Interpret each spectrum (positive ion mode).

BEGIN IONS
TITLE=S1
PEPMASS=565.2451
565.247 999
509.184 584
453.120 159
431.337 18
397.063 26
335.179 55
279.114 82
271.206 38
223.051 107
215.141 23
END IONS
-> Ion formula probably C29H43O7P2+. (p = 0.58). Retention 4.7 min.
Fragment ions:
  m/z 271.206 C19H27O+
  m/z 279.114 C15H20O3P+
  m/z 453.120 C21H27O7P2+
  m/z 509.184 C25H35O7P2+
  m/z 565.247 C29H43O7P2+ (precursor)

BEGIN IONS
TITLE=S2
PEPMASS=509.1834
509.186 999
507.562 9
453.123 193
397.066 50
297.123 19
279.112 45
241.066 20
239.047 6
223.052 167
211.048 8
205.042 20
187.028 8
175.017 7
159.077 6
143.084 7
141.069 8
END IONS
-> Reads as metal adduct ion. (p = 0.66). Retention 4.7 min.

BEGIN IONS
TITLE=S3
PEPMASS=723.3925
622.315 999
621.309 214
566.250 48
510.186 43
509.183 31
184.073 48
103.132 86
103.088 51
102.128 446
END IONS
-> By mass alone: 103.088 C4H11N2O+, 102.128 C6H16N+. Formula: undetermined. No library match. Retention 4.7 min.

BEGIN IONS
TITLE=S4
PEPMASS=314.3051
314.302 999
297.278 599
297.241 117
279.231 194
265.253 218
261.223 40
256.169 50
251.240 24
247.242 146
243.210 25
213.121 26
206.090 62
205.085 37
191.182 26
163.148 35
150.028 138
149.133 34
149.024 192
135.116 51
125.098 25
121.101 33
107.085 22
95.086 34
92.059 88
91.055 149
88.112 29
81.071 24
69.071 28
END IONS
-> Neutral losses: NH3 to 297.278. By mass alone: 95.086 C7H11+, 91.055 C7H7+. Possible markers: 91.055 (benzyl or tropylium). Formula: undetermined. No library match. Retention 4.9 min.

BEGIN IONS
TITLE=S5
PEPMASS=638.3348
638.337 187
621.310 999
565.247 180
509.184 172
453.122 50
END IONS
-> Ion formula probably C33H54NO7P2+. (p = 0.59). Retention 4.9 min.
Ranked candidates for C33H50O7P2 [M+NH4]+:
  CC(C)(C)c1ccc(OP2OCC3(CO2)COP(=O)(Oc2ccc(C(C)(C)C)cc2C(C)(C)C)OC3)c(C(C)(C)C)c1: 0.39
  something else: 0.61
Fragment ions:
  m/z 453.122 C21H27O7P2+
  m/z 509.184 C25H35O7P2+
  m/z 565.247 C29H43O7P2+
  m/z 621.310 C33H51O7P2+
  m/z 638.337 C33H54NO7P2+ (precursor)

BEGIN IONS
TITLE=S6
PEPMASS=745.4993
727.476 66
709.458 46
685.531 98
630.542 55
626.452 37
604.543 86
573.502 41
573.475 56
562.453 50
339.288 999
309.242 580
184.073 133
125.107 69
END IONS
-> Likely formula C40H73O10P ([M+H]+, ion C40H74O10P+). Class: Glycerophospholipids. (p = 0.89). Retention 4.9 min.
Fragment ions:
  m/z 184.073 C9H12O4+•
  m/z 309.242 C19H33O3+
  m/z 339.288 C21H39O3+
  m/z 573.475 C33H65O7+
  m/z 573.502 C34H70O4P+

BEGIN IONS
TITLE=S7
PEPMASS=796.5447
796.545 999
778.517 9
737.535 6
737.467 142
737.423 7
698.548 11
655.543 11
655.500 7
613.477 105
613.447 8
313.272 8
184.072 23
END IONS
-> The ion is C42H80NNaO9P+. Retention 5.0 min.

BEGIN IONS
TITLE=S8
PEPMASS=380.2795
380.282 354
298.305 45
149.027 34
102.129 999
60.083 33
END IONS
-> By mass alone: 102.129 C6H16N+. Formula candidates: C22H38NO4+ (score 0.69, explains 47%). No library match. Retention 5.0 min.

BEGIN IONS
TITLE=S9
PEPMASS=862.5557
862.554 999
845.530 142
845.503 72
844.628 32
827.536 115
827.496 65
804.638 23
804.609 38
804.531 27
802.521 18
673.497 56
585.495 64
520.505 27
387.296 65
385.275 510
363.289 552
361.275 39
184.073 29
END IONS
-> Ion formula probably C48H81NO10P+. Retention 5.0 min.
Fragment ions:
  m/z 184.073 C5H15NO4P+
  m/z 361.275 C23H37O3+
  m/z 363.289 C23H39O3+
  m/z 385.275 C25H37O3+
  m/z 845.530 C48H78O10P+
  m/z 862.554 C48H81NO10P+ (precursor)

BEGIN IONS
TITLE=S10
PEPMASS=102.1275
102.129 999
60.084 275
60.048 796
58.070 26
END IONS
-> Ion formula probably C6H16N+. Retention 5.0 min.

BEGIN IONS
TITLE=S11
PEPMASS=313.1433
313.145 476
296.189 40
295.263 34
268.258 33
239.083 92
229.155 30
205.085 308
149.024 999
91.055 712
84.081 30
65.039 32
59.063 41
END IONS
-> [M+H]+ of C19H20O4; probably Benzyl butyl phthalate, CCCCOC(=O)c1ccccc1C(=O)OCc1ccccc1 or a near isomer. Class: Benzene and substituted derivatives. This scan alone may not settle the call. (p = 0.80). Retention 5.0 min.
Ranked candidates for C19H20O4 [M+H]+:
  Benzyl butyl phthalate, CCCCOC(=O)c1ccccc1C(=O)OCc1ccccc1: 0.80
  something else: 0.20
Fragment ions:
  m/z 149.024 C8H5O3+
  m/z 205.085 C12H13O3+
  m/z 313.145 C19H21O4+ (precursor)

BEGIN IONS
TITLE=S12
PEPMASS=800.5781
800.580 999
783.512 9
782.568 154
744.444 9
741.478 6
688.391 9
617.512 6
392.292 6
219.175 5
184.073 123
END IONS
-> Probably PC 36:3;O, C44H82NO9P, as [M+H]+. (p = 0.81). Retention 5.0 min.
Fragment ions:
  m/z 184.073 C5H15NO4P+
  m/z 782.568 C44H81NO8P+
  m/z 800.580 C44H83NO9P+ (precursor)

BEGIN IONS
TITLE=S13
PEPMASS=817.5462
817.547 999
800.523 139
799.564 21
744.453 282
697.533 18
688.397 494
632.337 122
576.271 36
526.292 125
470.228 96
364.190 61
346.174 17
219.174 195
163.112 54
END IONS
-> Neutral losses: NH3 to 800.523. By mass alone: 163.112 C11H15O+. Formula: undetermined. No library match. Retention 5.0 min.

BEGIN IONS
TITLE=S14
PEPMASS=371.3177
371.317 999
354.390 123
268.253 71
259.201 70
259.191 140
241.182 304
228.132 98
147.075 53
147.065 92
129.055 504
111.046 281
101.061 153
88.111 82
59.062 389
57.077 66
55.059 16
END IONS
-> The ion is C22H43O4+. This scan alone may not settle the call. Retention 5.1 min.

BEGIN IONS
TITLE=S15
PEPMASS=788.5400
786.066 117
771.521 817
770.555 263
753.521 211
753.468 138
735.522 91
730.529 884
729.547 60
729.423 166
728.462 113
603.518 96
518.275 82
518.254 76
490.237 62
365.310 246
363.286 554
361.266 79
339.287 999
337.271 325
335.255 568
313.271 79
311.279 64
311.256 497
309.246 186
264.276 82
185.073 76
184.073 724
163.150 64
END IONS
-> Ion formula probably C42H79NO10P+. This scan alone may not settle the call. Retention 5.1 min.

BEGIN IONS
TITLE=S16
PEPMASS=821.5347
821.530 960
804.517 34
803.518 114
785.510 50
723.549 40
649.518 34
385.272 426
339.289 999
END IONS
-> Ion formula probably C46H78O10P+. Retention 5.2 min.
Fragment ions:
  m/z 339.289 C21H39O3+
  m/z 785.510 C46H74O8P+
  m/z 803.518 C46H76O9P+
  m/z 821.530 C46H78O10P+ (precursor)

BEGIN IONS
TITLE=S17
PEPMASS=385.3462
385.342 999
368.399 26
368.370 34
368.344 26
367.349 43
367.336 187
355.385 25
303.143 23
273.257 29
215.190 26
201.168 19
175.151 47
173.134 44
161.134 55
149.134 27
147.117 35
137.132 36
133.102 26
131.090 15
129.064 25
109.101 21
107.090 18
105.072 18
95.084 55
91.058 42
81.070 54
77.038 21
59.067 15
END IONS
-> Neutral losses: H2O to 367.336. Formula candidates: C27H45O+ (score 0.79, explains 39%). Under C27H45O+: assigned ions: 367.336 C27H43+, 273.257 C20H33+, 147.117 C11H15+, 137.132 C10H17+, 133.102 C10H13+, 109.101 C8H13+, 81.070 C6H9+, 77.038 C6H5+. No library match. Retention 5.3 min.

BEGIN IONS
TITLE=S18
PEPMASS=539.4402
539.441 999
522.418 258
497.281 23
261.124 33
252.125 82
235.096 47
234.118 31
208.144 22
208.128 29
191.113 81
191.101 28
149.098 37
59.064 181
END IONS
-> Ion formula probably C31H59N2O5+. Another ion of the same compound would help confirm this. Retention 5.3 min.

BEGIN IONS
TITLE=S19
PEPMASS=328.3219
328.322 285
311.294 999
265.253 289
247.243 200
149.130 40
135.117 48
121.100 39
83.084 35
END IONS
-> Probably FA 18:1 ethyl ester, C20H38O2, as [M+NH4]+. (p = 0.72). Retention 5.3 min.
Fragment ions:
  m/z 135.117 C10H15+
  m/z 247.243 C18H31+
  m/z 265.253 C18H33O+
  m/z 311.294 C20H39O2+
  m/z 328.322 C20H42NO2+ (precursor)

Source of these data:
Species: Homo sapiens
Dose: 200 uM
Time: 24 hours
Medium: delipidated serum DMEM
Method: positive mode QTOF
Genotype: TM6SF2 E167K overexpression
Material: cells
Strain: HuH-7_Lok
Treatment: BSA-oleic acid
Title: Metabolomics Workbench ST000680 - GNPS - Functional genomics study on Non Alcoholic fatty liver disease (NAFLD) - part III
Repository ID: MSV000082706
